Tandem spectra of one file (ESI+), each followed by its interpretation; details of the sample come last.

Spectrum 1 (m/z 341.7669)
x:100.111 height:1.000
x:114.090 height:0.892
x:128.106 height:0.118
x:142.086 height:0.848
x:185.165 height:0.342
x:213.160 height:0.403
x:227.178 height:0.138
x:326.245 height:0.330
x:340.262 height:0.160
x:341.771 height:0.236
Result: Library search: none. No formula scored well. Low-mass fragments fit 100.111 C6H14N+. Elutes at 5.3 min.

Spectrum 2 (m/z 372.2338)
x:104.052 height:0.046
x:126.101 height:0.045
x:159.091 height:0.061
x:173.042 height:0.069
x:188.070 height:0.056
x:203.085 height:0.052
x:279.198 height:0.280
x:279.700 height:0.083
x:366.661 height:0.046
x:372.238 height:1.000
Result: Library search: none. No formula scored well. Elutes at 4.6 min.

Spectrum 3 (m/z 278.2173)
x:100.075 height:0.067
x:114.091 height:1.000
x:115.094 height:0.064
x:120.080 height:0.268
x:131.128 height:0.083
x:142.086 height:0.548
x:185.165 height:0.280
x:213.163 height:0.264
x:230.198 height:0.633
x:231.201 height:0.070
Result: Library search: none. Ranked ion formulas (unconfirmed): C11H28N5O3+ (score 0.09, explains 82%). Low-mass fragments fit 131.128 C5H15N4+. Elutes at 4.2 min.

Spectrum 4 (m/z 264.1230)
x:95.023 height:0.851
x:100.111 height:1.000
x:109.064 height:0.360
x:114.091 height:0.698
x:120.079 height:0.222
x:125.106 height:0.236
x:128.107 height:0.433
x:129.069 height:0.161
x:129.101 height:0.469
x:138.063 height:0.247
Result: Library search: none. No formula scored well. Low-mass fragments fit 100.111 C6H14N+. Elutes at 4.2 min.

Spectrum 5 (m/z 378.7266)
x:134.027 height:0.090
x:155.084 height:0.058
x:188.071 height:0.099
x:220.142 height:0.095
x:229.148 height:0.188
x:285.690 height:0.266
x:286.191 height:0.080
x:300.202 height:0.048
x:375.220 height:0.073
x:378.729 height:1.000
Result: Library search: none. No formula scored well. Elutes at 5.8 min.

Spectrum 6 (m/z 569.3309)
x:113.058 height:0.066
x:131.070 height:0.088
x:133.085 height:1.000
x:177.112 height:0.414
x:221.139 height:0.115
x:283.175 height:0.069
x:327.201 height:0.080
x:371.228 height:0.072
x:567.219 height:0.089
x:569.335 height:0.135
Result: Best ion formula, uncertain: C31H45N4O6+. Another ion of the same compound would help confirm this. Elutes at 6.3 min.
Annotated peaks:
569.335 = C31H45N4O6+ precursor
131.070 = C6H11O3+
113.058 = C6H9O2+

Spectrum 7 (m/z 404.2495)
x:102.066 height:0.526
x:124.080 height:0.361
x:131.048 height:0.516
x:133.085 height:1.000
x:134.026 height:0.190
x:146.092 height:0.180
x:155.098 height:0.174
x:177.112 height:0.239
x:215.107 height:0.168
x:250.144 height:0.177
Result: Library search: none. No formula scored well. Elutes at 6.2 min.

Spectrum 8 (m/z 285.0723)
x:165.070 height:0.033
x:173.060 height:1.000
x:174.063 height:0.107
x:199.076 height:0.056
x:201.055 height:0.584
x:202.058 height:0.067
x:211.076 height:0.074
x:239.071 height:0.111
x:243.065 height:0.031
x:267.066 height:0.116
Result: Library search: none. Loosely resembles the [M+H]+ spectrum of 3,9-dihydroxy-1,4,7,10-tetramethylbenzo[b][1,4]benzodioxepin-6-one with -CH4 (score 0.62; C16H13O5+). No formula scored well. Elutes at 6.2 min.

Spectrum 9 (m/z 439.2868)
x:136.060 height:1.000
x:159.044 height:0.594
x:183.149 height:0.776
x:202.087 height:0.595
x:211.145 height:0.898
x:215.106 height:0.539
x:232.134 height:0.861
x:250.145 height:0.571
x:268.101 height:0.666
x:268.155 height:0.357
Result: Ion C22H39N4O5+, likely [M+H]+ of C22H38N4O5; structure open. Class: Polypeptides. This scan alone may not settle the call. Elutes at 5.2 min.
Annotated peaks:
268.155 = C14H22NO4+ (C8H17N3O lost)
250.145 = C14H20NO3+ (C8H19N3O2 lost)
232.134 = C14H18NO2+
215.106 = C14H15O2+
202.087 = C12H12NO2+
183.149 = C10H19N2O+
159.044 = C10H7O2+
136.060 = C4H10NO4+

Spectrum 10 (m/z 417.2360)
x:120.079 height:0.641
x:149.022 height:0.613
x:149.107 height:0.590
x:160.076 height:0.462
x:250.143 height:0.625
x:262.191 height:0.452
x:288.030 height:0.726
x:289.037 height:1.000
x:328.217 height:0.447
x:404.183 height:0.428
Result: Best ion formula, uncertain: C23H33N2O5+. This scan alone may not settle the call. Elutes at 5.6 min.
Annotated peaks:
250.143 = C14H20NO3+ (C9H13NO2 lost)
160.076 = C10H10NO+
149.107 = C9H13N2+
149.022 = C8H5O3+
120.079 = C8H10N+

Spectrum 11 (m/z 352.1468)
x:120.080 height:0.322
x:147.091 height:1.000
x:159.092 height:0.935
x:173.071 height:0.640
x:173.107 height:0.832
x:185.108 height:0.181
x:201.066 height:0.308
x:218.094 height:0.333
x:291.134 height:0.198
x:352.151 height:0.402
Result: Tentatively Cc1cc2nc(C(N)=O)c(=O)n(CC(O)C(O)C(O)CO)c2cc1C (C16H21N3O6, [M+H]+). Elutes at 4.1 min.
Annotated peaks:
352.151 = C16H22N3O6+ precursor
291.134 = C15H19N2O4+ (CH3NO2 lost)
201.066 = C11H9N2O2+ (C5H13NO4 lost)
185.108 = C12H13N2+ (C4H9NO6 lost)
173.107 = C11H13N2+ (C5H9NO6 lost)
173.071 = C10H9N2O+ (C6H13NO5 lost)
159.092 = C10H11N2+ (C6H11NO6 lost)
147.091 = C9H11N2+
120.080 = C8H10N+
Candidates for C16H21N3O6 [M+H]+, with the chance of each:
Cc1cc2nc(C(N)=O)c(=O)n(CC(O)C(O)C(O)CO)c2cc1C: 0.60
Cc1ccc2nc(C(N)=O)c(=O)n(CC(O)C(O)C(O)CO)c2c1C: 0.08
none of these: 0.32

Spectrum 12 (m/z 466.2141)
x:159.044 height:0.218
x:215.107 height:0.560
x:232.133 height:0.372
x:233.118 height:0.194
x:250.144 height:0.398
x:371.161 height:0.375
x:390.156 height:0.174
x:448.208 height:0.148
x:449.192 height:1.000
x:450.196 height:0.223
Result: Tentatively CC(=O)NC1CC(=O)OC1C(O)C(=O)NC(CC(C)C)C1Cc2cccc(O)c2C(=O)O1 or a related isomer (C22H28N2O8, [M+NH4]+). Elutes at 6.4 min.
Annotated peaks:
449.192 = C22H29N2O8+ (NH3 lost)
448.208 = C22H30N3O7+ (H2O lost)
390.156 = C20H24NO7+ (C2H8N2O lost)
371.161 = C20H23N2O5+ (C2H9NO3 lost)
250.144 = C14H20NO3+
233.118 = C14H17O3+
232.133 = C14H18NO2+
215.107 = C14H15O2+
159.044 = C10H7O2+
Candidates, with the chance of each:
CC(=O)NC1CC(=O)OC1C(O)C(=O)NC(CC(C)C)C1Cc2cccc(O)c2C(=O)O1 as [M+NH4]+: 0.38
CC(=O)NC(CC(N)=O)C(O)C(O)C(=O)NC(CC(C)C)C1Cc2cccc(O)c2C(=O)O1 as [M+H]+: 0.14
none of these: 0.48

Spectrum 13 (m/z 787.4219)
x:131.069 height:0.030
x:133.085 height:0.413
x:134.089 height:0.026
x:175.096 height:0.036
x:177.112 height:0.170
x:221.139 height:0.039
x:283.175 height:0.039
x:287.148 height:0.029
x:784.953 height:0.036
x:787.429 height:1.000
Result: Best ion formula, uncertain: C36H67O18+. Elutes at 6.2 min.
Annotated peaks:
787.429 = C36H67O18+ precursor
287.148 = C14H23O6+
283.175 = C12H27O7+
221.139 = C10H21O5+
177.112 = C8H17O4+
175.096 = C8H15O4+
133.085 = C6H13O3+
131.069 = C6H11O3+

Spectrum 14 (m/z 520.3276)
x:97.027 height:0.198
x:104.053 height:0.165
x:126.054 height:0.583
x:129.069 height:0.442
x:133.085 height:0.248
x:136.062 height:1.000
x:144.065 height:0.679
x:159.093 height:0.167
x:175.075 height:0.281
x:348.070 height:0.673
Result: Best ion formula, uncertain: C22H50NO12+. This scan alone may not settle the call. Elutes at 4.9 min.
Annotated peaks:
175.075 = C11H11O2+
133.085 = C6H13O3+
129.069 = C10H9+
97.027 = C5H5O2+

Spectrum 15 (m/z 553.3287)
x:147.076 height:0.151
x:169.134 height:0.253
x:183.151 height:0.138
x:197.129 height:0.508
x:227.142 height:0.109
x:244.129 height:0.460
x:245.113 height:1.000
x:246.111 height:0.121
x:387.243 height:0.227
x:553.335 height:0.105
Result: Ion C26H45N6O7+, likely [M+H]+ of C26H44N6O7; structure open. This scan alone may not settle the call. Elutes at 4.3 min.
Annotated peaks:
553.335 = C26H45N6O7+ precursor
387.243 = C19H35N2O6+ (C7H10N4O lost)
246.111 = C14H16NO3+
227.142 = C16H19O+
197.129 = C10H17N2O2+
169.134 = C9H17N2O+
147.076 = C5H11N2O3+
Candidates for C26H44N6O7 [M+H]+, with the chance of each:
CC(C)CC(N)C(=O)N1CCCC1C(=O)NC(C(=O)N1CCCC1C(=O)NC(CCC(N)=O)C(=O)O)C(C)C: 0.43
CCC(C)C(N)C(=O)N1CCCC1C(=O)NC(C(=O)N1CCCC1C(=O)NC(CCC(N)=O)C(=O)O)C(C)C (in silico): 0.05
none of these: 0.52

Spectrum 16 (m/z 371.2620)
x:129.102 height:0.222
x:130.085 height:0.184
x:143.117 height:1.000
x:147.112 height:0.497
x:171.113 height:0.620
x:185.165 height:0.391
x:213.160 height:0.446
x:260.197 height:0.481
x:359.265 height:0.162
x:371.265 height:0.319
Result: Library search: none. Ranked ion formulas (unconfirmed): C18H35N4O4+ (score 0.21, explains 88%). Elutes at 5.8 min.

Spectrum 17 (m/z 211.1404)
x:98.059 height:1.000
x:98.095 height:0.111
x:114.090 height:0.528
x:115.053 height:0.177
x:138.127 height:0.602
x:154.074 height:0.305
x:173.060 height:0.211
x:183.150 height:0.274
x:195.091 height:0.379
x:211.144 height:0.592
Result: Tentatively Cyclo(proline-leucine), CC(C)CC1NC(=O)C2CCCN2C1=O or a related isomer (C11H18N2O2, [M+H]+). Elutes at 4.4 min.
Annotated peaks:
211.144 = C11H19N2O2+ precursor
183.150 = C10H19N2O+ (CO lost)
138.127 = C9H16N+ (C2H3NO2 lost)
115.053 = C9H7+ (C2H12N2O2 lost)
114.090 = C6H12NO+ (C5H7NO lost)
98.095 = C6H12N+ (C5H7NO2 lost)
98.059 = C5H8NO+ (C6H11NO lost)
Candidates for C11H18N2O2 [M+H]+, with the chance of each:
Cyclo(proline-leucine), CC(C)CC1NC(=O)C2CCCN2C1=O: 0.18
none of these: 0.82

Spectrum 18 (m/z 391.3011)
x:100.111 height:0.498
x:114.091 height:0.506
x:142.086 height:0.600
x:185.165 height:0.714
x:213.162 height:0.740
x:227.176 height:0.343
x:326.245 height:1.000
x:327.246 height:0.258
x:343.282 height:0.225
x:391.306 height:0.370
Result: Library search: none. No formula scored well. Low-mass fragments fit 100.111 C6H14N+. Elutes at 5.6 min.

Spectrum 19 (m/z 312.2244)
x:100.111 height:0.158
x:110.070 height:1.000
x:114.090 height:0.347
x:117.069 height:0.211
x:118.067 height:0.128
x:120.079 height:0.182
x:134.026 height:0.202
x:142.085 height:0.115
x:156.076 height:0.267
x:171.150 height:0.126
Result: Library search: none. No formula scored well. Low-mass fragments fit 171.150 C9H19N2O+, 100.111 C6H14N+. Elutes at 4.9 min.

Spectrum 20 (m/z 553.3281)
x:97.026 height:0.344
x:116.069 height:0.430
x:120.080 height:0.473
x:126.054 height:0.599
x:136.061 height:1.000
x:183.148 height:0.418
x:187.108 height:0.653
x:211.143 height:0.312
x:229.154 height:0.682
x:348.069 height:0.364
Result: Ion C26H45N6O7+, likely [M+H]+ of C26H44N6O7; structure open. This scan alone may not settle the call. Elutes at 4.9 min.
Annotated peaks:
229.154 = C11H21N2O3+
211.143 = C11H19N2O2+
187.108 = C8H15N2O3+
183.148 = C10H19N2O+
126.054 = C6H8NO2+
120.080 = C8H10N+
116.069 = C5H10NO2+

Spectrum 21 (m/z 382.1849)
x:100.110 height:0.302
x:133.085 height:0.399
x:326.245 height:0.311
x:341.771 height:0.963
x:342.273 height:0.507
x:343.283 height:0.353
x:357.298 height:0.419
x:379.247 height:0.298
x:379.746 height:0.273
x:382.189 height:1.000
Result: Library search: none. No formula scored well. Low-mass fragments fit 100.110 C6H14N+. Elutes at 5.3 min.

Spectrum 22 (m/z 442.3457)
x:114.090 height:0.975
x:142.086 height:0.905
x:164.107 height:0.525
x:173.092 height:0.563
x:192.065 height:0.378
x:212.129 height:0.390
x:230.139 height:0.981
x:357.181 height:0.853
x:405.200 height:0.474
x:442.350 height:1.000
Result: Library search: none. No formula scored well. Elutes at 4.2 min.

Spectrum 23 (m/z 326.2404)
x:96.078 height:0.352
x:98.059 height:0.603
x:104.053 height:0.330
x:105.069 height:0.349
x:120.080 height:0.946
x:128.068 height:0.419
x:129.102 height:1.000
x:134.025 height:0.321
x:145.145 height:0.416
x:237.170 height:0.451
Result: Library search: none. Ranked ion formulas (unconfirmed): C17H32N3O3+ (score 0.24, explains 77%). Low-mass fragments fit 145.145 C6H17N4+. Elutes at 4.2 min.

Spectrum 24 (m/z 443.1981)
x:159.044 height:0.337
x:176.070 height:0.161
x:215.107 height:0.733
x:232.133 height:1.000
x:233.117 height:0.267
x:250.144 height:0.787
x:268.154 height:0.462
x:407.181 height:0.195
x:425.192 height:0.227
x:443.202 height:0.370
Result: Likely Amicoumacin B, CC(C)CC(NC(=O)C(O)C(O)C(N)CC(=O)O)C(O)Cc1cccc(O)c1C(=O)O (C20H30N2O9, [M+H]+). Class: Carboxylic acids and derivatives. Elutes at 5.2 min.
Annotated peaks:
443.202 = C20H31N2O9+ precursor
425.192 = C20H29N2O8+ (H2O lost)
407.181 = C20H27N2O7+ (2 H2O lost)
268.154 = C14H22NO4+ (C6H9NO5 lost)
250.144 = C14H20NO3+ (C6H11NO6 lost)
233.117 = C14H17O3+
232.133 = C14H18NO2+
215.107 = C14H15O2+
176.070 = C10H10NO2+
159.044 = C10H7O2+
Candidates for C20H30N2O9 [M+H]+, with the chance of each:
Amicoumacin B, CC(C)CC(NC(=O)C(O)C(O)C(N)CC(=O)O)C(O)Cc1cccc(O)c1C(=O)O: 0.74
none of these: 0.26

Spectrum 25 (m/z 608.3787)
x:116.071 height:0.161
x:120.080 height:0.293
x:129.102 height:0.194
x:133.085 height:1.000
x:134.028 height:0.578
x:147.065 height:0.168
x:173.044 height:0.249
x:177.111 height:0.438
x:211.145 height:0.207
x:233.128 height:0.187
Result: Best ion formula, uncertain: C26H58NO14+. This scan alone may not settle the call. Elutes at 5.1 min.
Annotated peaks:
211.145 = C16H19+
177.111 = C8H17O4+
173.044 = C7H9O5+
147.065 = C6H11O4+
133.085 = C6H13O3+

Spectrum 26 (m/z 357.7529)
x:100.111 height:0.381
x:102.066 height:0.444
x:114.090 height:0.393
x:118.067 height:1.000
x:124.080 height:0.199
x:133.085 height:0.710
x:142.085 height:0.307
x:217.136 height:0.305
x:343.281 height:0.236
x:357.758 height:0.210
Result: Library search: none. No formula scored well. Low-mass fragments fit 100.111 C6H14N+. Elutes at 5.4 min.

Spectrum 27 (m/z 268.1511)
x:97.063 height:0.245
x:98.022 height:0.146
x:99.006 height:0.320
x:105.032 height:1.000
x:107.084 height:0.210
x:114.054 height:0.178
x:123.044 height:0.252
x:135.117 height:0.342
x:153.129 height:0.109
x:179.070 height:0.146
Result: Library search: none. Ranked ion formulas (unconfirmed): C14H22NO4+ (score 0.81, explains 88%). Under C14H22NO4+: peaks explained: 179.070 C10H11O3+, 135.117 C10H15+, 123.044 C7H7O2+, 114.054 C5H8NO2+, 107.084 C8H11+, 105.032 C7H5O+, 99.006 C4H3O3+, 98.022 C4H4NO2+, 97.063 C6H9O+. Elutes at 6.5 min.

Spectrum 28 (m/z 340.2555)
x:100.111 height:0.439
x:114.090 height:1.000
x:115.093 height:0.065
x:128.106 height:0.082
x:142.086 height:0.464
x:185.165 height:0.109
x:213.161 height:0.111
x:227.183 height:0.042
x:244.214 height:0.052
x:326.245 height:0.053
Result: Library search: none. Ranked ion formulas (unconfirmed): C18H34N3O3+ (score 0.22, explains 81%). Low-mass fragments fit 100.111 C6H14N+. Elutes at 5.3 min.

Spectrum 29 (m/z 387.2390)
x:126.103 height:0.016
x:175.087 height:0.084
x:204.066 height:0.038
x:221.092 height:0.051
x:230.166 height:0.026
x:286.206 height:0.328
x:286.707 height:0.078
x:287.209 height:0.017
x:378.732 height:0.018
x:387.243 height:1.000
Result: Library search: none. Ranked ion formulas (unconfirmed): C18H35N4O3S+ (score 0.17, explains 74%). Elutes at 4.4 min.

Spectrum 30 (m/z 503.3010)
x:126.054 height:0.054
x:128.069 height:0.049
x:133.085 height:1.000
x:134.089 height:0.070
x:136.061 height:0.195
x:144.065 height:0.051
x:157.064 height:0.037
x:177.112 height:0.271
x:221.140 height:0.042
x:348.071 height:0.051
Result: Likely undecaethylene glycol, OCCOCCOCCOCCOCCOCCOCCOCCOCCOCCOCCO (C22H46O12, [M+H]+). Class: Organooxygen compounds. Elutes at 4.8 min.
Annotated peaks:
221.140 = C10H21O5+
177.112 = C8H17O4+
133.085 = C6H13O3+
Candidates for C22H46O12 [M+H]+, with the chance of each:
undecaethylene glycol, OCCOCCOCCOCCOCCOCCOCCOCCOCCOCCOCCO: 0.83
none of these: 0.17

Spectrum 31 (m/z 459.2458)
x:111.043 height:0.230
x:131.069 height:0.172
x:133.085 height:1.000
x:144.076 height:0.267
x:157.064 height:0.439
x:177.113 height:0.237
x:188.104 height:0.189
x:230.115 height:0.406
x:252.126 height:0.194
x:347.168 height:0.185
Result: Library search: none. Ranked ion formulas (unconfirmed): C25H35N2O6+ (score 0.11, explains 87%). Elutes at 5.7 min.

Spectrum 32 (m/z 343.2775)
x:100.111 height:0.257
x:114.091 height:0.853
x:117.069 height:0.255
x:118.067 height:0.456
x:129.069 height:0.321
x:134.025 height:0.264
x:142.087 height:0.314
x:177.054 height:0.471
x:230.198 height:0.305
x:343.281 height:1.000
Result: Best ion formula, uncertain: C16H35N6O2+. This scan alone may not settle the call. Elutes at 4.9 min.
Annotated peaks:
343.281 = C16H35N6O2+ precursor
230.198 = C10H24N5O+ (C6H11NO lost)
142.087 = C7H12NO2+
134.025 = C7H4NO2+
129.069 = C10H9+
117.069 = C9H9+
114.091 = C6H12NO+
100.111 = C6H14N+

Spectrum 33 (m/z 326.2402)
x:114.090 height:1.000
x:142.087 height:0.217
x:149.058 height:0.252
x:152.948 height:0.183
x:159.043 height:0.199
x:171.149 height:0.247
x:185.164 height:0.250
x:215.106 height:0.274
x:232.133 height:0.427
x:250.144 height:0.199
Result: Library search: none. Ranked ion formulas (unconfirmed): C17H32N3O3+ (score 0.18, explains 66%). Elutes at 5.0 min.

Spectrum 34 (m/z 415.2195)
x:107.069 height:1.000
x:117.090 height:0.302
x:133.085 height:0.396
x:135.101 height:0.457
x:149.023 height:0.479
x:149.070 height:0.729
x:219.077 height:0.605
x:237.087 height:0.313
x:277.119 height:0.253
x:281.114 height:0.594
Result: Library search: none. Ranked ion formulas (unconfirmed): C23H31N2O5+ (score 0.27, explains 96%); C21H36O6P+ (score 0.13, explains 92%). Low-mass fragments fit 107.069 C4H11O3+. Elutes at 5.5 min.

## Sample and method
Sample origin: Photorhabdus or Xenorhabdus
Acquired on: impact
Study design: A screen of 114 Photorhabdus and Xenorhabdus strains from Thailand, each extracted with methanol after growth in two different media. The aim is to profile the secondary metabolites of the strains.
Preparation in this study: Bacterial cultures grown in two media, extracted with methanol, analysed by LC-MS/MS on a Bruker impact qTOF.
Extract: methanol
Method: Bruker impact qTOF LC-MS/MS
Material: bacterial culture extract
Dataset: PhotoXeno Thai screen
